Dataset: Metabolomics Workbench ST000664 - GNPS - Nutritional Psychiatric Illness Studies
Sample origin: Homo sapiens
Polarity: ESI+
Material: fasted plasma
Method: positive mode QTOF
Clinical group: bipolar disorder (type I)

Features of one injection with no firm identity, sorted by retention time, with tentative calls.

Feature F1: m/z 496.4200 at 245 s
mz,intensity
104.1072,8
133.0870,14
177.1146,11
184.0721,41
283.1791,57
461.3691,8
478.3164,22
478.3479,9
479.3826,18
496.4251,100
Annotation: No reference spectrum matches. No confident formula. By mass alone: 104.1072 C5H14NO+.

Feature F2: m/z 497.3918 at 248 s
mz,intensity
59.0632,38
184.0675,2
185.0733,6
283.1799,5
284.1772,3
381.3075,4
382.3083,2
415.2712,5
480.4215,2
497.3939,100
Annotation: The ion is C28H53N2O5+. This ion alone may not settle the call.

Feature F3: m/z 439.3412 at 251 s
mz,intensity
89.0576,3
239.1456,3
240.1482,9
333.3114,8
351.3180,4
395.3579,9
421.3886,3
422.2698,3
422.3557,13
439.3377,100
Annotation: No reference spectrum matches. No confident formula.

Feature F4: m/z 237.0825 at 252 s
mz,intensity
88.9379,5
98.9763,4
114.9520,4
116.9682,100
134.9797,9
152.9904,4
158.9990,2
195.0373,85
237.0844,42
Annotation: Reads as calcium adduct ion (CaC8H21O3S+).

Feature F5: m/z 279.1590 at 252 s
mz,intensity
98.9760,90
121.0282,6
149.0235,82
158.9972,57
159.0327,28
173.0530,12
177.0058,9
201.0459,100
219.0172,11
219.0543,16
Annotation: Reads as calcium adduct ion (CaC10H27N2O4+).

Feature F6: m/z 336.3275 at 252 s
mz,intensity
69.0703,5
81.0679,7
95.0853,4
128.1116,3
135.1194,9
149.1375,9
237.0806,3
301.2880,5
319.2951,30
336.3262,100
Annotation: Best ion formula, uncertain: C22H42NO+.

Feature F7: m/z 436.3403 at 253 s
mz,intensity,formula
71.0885,14,
149.0235,91,C8H5O3+
164.1049,11,
178.1224,12,C11H16NO+
249.2107,49,
278.2059,30,
279.1581,21,C16H23O4+
294.2015,30,
391.2849,76,C24H39O4+ loss of C2H7N
436.3412,100,C26H46NO4+ (precursor)
Annotation: The ion is C26H46NO4+. Class: Benzene and substituted derivatives. A better scan would help confirm this.

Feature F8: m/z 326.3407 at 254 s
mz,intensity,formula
88.0745,1,
183.1007,1,
256.2629,16,C16H34NO+ loss of C5H10
309.2299,7,
326.3427,100,C21H44NO+ (precursor)
Annotation: [M+H]+ of C21H43NO; probably amylamine-C16:0, CCCCCCCCCCCCCCCC(=O)NCCCCC or a near isomer.
Possible structures for C21H43NO [M+H]+ (probability): 35% amylamine-C16:0, CCCCCCCCCCCCCCCC(=O)NCCCCC | 65% none of these

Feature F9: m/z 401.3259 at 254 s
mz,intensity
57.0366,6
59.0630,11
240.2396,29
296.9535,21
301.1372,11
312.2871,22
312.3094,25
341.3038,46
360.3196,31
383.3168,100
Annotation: The ion is C23H45O5+. A better scan would help confirm this.

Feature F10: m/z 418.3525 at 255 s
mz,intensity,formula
117.0556,7,C5H9O3+
267.2688,3,
341.3049,31,C21H41O3+ loss of C2H7NO2
383.3152,100,C23H43O4+ loss of H2O + NH3
401.3225,10,
418.3497,8,C23H48NO5+ (precursor)
Annotation: C23H48NO5+; most likely C23H44O5 as [M+NH4]+. No structure assigned. Class: Glycerolipids.

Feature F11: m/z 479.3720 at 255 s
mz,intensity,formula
151.0742,6,
153.0543,17,C8H9O3+
165.0916,6,C10H13O2+
279.1941,6,
293.2108,6,C18H29O3+
335.2546,7,
391.3176,6,
419.3521,48,C27H47O3+ loss of C2H4O2
461.3638,21,C29H49O4+ loss of H2O
479.3708,100,C29H51O5+ (precursor)
Annotation: C29H51O5+; most likely C29H50O5 as [M+H]+. No structure assigned.

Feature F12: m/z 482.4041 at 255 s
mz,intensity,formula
89.0562,6,
89.0650,4,
133.0809,4,
177.1152,6,
283.1755,61,C12H27O7+
423.3163,10,
447.3828,2,
465.3683,9,
465.3878,18,
482.4043,100,C25H56NO7+ (precursor)
Annotation: C25H56NO7+; most likely C25H52O7 as [M+NH4]+. No structure assigned. Class: Organooxygen compounds. A better scan would help confirm this.
Possible structures for C25H52O7 [M+NH4]+ (probability): 20% CCCCCCCCCCCCCOCCOCCOCCOCCOCCOCCO | 9% CCCCCCCCCCCC(C)OCCOCCOCCOCCOCCOCCO (in silico) | 71% none of these

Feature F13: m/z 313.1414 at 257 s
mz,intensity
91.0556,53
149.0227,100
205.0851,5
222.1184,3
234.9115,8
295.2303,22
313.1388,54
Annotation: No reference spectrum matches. Candidate ion formulas, none certain: C19H21O4+ (score 0.72, explains 68%). Top candidate: [M+H]+ of C19H20O4. Under C19H21O4+: fragment formulas: 205.0851 C12H13O3+, 149.0227 C8H5O3+, 91.0556 C7H7+.

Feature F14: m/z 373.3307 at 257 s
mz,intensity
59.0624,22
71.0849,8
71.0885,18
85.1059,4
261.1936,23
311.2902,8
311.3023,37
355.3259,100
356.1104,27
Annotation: Best ion formula, uncertain: C22H45O4+.

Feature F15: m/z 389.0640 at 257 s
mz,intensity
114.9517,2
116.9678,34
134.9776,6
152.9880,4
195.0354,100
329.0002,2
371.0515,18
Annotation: Possibly a dimer of the ion at 195.0354. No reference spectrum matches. No confident formula.
